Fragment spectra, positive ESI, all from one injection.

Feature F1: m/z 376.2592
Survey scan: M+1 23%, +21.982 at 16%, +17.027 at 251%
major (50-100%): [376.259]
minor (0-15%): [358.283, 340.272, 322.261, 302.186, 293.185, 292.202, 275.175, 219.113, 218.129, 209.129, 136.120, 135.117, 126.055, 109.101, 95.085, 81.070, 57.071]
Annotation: [M+H]+ of C21H33N3O3, probably CC(C)(C)C(=O)Nc1cc(NC(=O)C(C)(C)C)cc(NC(=O)C(C)(C)C)c1. Likely class: Benzene and substituted derivatives. RT 757 s. Energy setting: 30.
Chance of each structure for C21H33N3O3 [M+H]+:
- CC(C)(C)C(=O)Nc1cc(NC(=O)C(C)(C)C)cc(NC(=O)C(C)(C)C)c1: 0.71
- none of these: 0.29
Peak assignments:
- 57.071 C4H9+ (*C(C)(C)C)
- 81.070 C6H9+
- 95.085 C7H11+
- 109.101 C8H13+
- 126.055 C6H8NO2+
- 135.117 C10H15+
- 209.129 C11H17N2O2+ (loss of C10H17NO)
- 218.129 C12H16N3O+ (loss of C9H18O2)
- 219.113 C12H15N2O2+ (loss of C9H19NO)
- 275.175 C16H23N2O2+ (*c1cc(NC(=O)C(C)(C)C)cc(NC(=O)C(C)(C)C)c1)
- 292.202 C16H26N3O2+ (*Nc1cc(NC(=O)C(C)(C)C)cc(NC(=O)C(C)(C)C)c1)
- 293.185 C16H25N2O3+ (loss of C5H9N)
- 302.186 C17H24N3O2+ (loss of C4H10O)
- 322.261 C19H34N2O2+•
- 376.259 C21H34N3O3+ (precursor)

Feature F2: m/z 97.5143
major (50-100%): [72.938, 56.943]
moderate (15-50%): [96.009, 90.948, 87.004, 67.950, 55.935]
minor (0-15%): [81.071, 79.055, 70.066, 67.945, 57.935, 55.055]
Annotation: Not annotated. The spectrum may be mixed. RT 759 s. Energy setting: 30.

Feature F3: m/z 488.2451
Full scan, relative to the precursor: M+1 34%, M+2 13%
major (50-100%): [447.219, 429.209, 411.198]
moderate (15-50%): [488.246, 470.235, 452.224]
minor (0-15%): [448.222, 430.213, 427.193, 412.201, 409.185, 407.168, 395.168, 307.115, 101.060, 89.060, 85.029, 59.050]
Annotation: Losses from the precursor: H2O to 470.235, 2 H2O to 452.224. Low-mass fragments fit 101.060 C5H9O2+, 85.029 C4H5O2+, 59.050 C3H7O+. RT 759 s. Energy setting: 30.

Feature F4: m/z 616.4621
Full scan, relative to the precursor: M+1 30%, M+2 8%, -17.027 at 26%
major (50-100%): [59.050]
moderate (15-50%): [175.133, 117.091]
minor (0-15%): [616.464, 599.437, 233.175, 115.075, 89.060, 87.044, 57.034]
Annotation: [M+NH4]+ of C30H62O11, probably PPG (10), CC(O)COC(C)COC(C)COC(C)COC(C)COC(C)COC(C)COC(C)COC(C)COC(C)CO. Likely class: Organooxygen compounds. RT 759 s. Energy setting: 30.
Chance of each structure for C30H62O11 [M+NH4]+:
- PPG (10), CC(O)COC(C)COC(C)COC(C)COC(C)COC(C)COC(C)COC(C)COC(C)COC(C)CO: 0.80
- CC(O)COC(C)COC(C)COC(C)COC(C)COCC(C)OCC(C)OCC(C)OCC(C)OCC(C)O: 0.06
- none of these: 0.14
Peak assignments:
- 57.034 C3H5O+
- 59.050 C3H7O+
- 87.044 C4H7O2+
- 89.060 C4H9O2+ (*COC(C)CO)
- 115.075 C6H11O2+
- 117.091 C6H13O2+
- 175.133 C9H19O3+
- 233.175 C12H25O4+
- 599.437 C30H63O11+ (loss of NH3)
- 616.464 C30H66NO11+ (precursor)

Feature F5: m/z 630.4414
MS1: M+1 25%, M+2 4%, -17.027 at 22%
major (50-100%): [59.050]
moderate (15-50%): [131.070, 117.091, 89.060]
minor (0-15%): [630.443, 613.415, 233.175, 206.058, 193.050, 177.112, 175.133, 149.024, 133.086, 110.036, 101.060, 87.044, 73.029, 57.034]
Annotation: Ion C30H64NO12+, likely [M+NH4]+ of C30H60O12; structure open. RT 759 s. Energy setting: 30.
Peak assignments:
- 57.034 C3H5O+
- 59.050 C3H7O+
- 73.029 C3H5O2+
- 87.044 C4H7O2+
- 89.060 C4H9O2+
- 101.060 C5H9O2+
- 117.091 C6H13O2+
- 131.070 C6H11O3+
- 149.024 C8H5O3+
- 175.133 C9H19O3+
- 177.112 C8H17O4+
- 193.050 C10H9O4+
- 233.175 C12H25O4+
- 613.415 C30H61O12+ (loss of NH3)
- 630.443 C30H64NO12+ (precursor)

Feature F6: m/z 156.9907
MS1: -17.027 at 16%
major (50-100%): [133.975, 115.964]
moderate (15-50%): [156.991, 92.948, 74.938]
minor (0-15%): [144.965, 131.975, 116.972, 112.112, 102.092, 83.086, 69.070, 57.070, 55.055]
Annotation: Likely inorganic or metal-containing ion. RT 759 s. Energy setting: 30.

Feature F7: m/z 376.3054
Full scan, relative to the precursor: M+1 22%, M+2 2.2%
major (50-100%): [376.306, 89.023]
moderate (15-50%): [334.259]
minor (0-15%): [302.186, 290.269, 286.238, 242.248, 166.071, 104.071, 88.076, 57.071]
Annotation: Ion formula probably C20H42NO5+. The call may need more than this one scan. RT 760 s. Energy setting: 30.
Peak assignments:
- 57.071 C4H9+
- 89.023 C3H5O3+
- 166.071 C5H12NO5+
- 242.248 C15H32NO+ (loss of C5H10O4)
- 286.238 C16H32NO3+ (loss of C4H10O2)
- 290.269 C16H36NO3+ (loss of C4H6O2)
- 334.259 C17H36NO5+ (loss of C3H6)
- 376.306 C20H42NO5+ (precursor)

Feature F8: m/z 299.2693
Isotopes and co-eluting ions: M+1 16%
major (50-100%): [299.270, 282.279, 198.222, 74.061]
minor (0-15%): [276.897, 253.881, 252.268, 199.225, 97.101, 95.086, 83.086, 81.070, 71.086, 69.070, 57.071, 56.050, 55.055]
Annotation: Low-mass fragments fit 97.101 C7H13+, 95.086 C7H11+, 83.086 C6H11+, 81.070 C6H9+, 74.061 C3H8NO+, 71.086 C5H11+, 69.070 C5H9+, 57.071 C4H9+, 56.050 C3H6N+. RT 760 s. Energy setting: 30.

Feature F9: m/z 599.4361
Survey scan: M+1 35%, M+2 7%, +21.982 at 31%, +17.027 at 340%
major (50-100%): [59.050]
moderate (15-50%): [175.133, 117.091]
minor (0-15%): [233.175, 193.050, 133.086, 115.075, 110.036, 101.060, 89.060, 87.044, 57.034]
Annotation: Tentatively CC(O)COC(C)COC(C)COC(C)COC(C)COCC(C)OCC(C)OCC(C)OCC(C)OCC(C)O or a related isomer (C30H62O11, [M+H]+). Likely class: Organooxygen compounds. RT 760 s. Energy setting: 30.
Chance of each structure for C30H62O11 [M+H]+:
- PPG (10), CC(O)COC(C)COC(C)COC(C)COC(C)COC(C)COC(C)COC(C)COC(C)COC(C)CO: 0.30
- CC(O)COC(C)COC(C)COC(C)COC(C)COCC(C)OCC(C)OCC(C)OCC(C)OCC(C)O: 0.13
- none of these: 0.57
Peak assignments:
- 57.034 C3H5O+
- 59.050 C3H7O+
- 87.044 C4H7O2+
- 89.060 C4H9O2+
- 101.060 C5H9O2+
- 115.075 C6H11O2+
- 117.091 C6H13O2+
- 175.133 C9H19O3+
- 193.050 C10H9O4+
- 233.175 C12H25O4+

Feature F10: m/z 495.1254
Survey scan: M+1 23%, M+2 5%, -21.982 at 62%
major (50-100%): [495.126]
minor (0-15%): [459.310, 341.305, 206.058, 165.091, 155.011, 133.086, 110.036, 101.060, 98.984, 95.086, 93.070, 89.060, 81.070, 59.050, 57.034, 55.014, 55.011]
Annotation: Ion C24H24NaO10+, likely [M+Na]+ of C24H24O10; structure open. Likely class: Carboxylic acids and derivatives. Another ion of the same compound would help confirm this. RT 761 s. Energy setting: 30.
Peak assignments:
- 57.034 C3H5O+
- 59.050 C3H7O+
- 81.070 C6H9+
- 89.060 C4H9O2+
- 93.070 C7H9+
- 95.086 C7H11+
- 101.060 C5H9O2+
- 110.036 C6H6O2+•
- 165.091 C10H13O2+
- 206.058 C11H10O4+•
- 495.126 C24H24NaO10+ (precursor)

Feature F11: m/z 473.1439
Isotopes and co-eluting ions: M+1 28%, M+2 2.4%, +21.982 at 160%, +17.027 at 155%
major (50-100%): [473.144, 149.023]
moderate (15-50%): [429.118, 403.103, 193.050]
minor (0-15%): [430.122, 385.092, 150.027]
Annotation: Ion C24H25O10+, likely [M+H]+ of C24H24O10; structure open. RT 761 s. Energy setting: 30.
Chance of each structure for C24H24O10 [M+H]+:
- O=C1OCCOCCOC(=O)c2ccc(cc2)C(=O)OCCOCCOC(=O)c2ccc1cc2: 0.44
- O=C1OCCOCCOC(=O)c2cccc(c2)C(=O)OCCOCCOC(=O)c2cccc1c2: 0.10
- O=C1OCCOCCOC(=O)c2ccccc2C(=O)OCCOCCOC(=O)c2ccccc21: 0.05
- none of these: 0.41
Peak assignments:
- 149.023 C8H5O3+
- 193.050 C10H9O4+
- 385.092 C20H17O8+ (loss of C4H8O2)
- 403.103 C20H19O9+ (loss of C4H6O)
- 429.118 C22H21O9+ (loss of C2H4O)
- 473.144 C24H25O10+ (precursor)

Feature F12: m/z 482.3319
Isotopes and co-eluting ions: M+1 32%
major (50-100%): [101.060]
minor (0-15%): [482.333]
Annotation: Low-mass fragments fit 101.060 C5H9O2+. Formula candidates: C23H48NO9+ (score 0.85, explains 94%). If right, neutral C23H44O9, [M+NH4]+. RT 762 s. Energy setting: 30.

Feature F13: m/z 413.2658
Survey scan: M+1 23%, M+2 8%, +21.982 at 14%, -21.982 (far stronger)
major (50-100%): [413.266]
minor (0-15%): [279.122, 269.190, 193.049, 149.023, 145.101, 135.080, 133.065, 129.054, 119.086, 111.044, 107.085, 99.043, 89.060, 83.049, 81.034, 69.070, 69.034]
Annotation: Tentatively 12-Ketolithocholic acid, CC(CCC(=O)O)C1CCC2C3CCC4CC(O)CCC4(C)C3CC(=O)C12C (C24H38O4, [M+Na]+). Likely class: Steroids and steroid derivatives. Another ion of the same compound would help confirm this. RT 763 s. Energy setting: 30.
Peak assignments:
- 69.034 C4H5O+
- 69.070 C5H9+
- 81.034 C5H5O+
- 83.049 C5H7O+
- 99.043 C5H7O2+
- 107.085 C8H11+
- 111.044 C6H7O2+
- 119.086 C9H11+
- 129.054 C6H9O3+
- 133.065 C9H9O+
- 135.080 C9H11O+
- 145.101 C11H13+
- 149.023 C8H5O3+
- 193.049 C10H9O4+
- 269.190 C19H25O+ (loss of C5H13NaO3)
- 413.266 C24H38NaO4+ (precursor)

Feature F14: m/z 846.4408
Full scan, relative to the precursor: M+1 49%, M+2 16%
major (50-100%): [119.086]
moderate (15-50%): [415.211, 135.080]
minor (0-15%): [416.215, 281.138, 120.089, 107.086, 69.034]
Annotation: Low-mass fragments fit 135.080 C9H11O+, 119.086 C9H11+, 107.086 C8H11+, 69.034 C4H5O+. RT 763 s. Energy setting: 30.

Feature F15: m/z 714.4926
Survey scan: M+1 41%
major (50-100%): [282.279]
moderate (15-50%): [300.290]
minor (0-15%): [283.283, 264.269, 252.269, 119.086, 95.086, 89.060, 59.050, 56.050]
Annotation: Formula candidates: C42H68NO8+ (score 0.74, explains 91%). If right, neutral C42H67NO8, [M+H]+. Assuming C42H68NO8+: fragments: 300.290 C18H38NO2+, 282.279 C18H36NO+, 264.269 C18H34N+, 252.269 C17H34N+, 119.086 C9H11+, 95.086 C7H11+, 59.050 C3H7O+, 56.050 C3H6N+. RT 763 s. Energy setting: 30.

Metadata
MS platform: Thermo Scientific Q Exactive Plus
